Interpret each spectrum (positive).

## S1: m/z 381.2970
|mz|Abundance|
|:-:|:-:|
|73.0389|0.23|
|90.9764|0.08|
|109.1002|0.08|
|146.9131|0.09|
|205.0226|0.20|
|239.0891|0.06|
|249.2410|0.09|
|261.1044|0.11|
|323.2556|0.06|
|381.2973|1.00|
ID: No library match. No formula scored well. Fragments with one fitting formula: 109.1002 C8H13+, 73.0389 C2H5N2O+.

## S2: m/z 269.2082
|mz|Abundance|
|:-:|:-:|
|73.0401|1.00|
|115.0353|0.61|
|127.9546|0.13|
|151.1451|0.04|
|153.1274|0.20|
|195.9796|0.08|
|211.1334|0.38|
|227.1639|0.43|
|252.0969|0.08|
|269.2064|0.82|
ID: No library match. No formula scored well.

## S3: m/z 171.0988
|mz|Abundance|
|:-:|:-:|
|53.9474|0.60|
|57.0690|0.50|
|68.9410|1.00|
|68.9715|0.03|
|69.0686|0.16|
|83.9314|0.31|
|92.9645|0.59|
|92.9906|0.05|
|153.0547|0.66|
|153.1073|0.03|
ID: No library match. No formula scored well. Fragments with one fitting formula: 57.0690 C4H9+.

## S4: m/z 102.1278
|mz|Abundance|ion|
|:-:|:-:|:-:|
|41.0386|0.06|C3H5+ (loss of C3H11N)|
|44.0500|0.09|C2H6N+ (loss of C4H10)|
|46.0287|0.03||
|46.0654|0.40|C2H8N+ (loss of C4H8)|
|57.0694|0.03||
|58.0653|1.00|C3H8N+ (loss of C3H8)|
|72.0810|0.12|C4H10N+ (loss of C2H6)|
|74.0960|0.29|C4H12N+ (loss of C2H4)|
|102.1271|0.33|C6H16N+ precursor|
ID: Likely Triethylamine, CCN(CC)CC (C6H15N, [M+H]+). Likely class: Organonitrogen compounds. Confidence 0.80.
Structure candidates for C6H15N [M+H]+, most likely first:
  Triethylamine, CCN(CC)CC 0.80
  none of these 0.20

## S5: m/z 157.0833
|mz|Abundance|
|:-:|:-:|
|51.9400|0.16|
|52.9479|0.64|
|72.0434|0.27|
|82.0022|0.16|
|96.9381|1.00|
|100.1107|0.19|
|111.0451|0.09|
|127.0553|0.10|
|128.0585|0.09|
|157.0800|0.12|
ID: Likely inorganic or metal-containing ion. Confidence 0.80.

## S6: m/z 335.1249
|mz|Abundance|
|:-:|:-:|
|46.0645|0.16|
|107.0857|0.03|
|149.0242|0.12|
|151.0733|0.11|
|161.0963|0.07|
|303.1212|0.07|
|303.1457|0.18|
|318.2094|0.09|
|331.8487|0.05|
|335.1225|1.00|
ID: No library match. No formula scored well. Fragments with one fitting formula: 107.0857 C8H11+, 46.0645 C2H8N+.

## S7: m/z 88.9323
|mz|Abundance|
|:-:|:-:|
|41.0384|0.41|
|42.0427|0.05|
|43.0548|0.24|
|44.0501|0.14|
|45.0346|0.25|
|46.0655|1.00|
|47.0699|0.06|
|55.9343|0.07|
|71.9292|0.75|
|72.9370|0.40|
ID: Reads as iron adduct ion (FeHO2+). Confidence 0.97.

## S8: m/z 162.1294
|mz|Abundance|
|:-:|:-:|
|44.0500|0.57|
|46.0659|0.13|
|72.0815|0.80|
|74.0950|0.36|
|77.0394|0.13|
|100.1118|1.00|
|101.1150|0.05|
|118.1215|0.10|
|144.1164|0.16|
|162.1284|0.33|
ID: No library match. No formula scored well. Fragments with one fitting formula: 100.1118 C6H14N+, 77.0394 C6H5+, 44.0500 C2H6N+.

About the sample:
Sample origin: Homo sapiens
Instrument: 6545 Q-TOF LC/MS
Study: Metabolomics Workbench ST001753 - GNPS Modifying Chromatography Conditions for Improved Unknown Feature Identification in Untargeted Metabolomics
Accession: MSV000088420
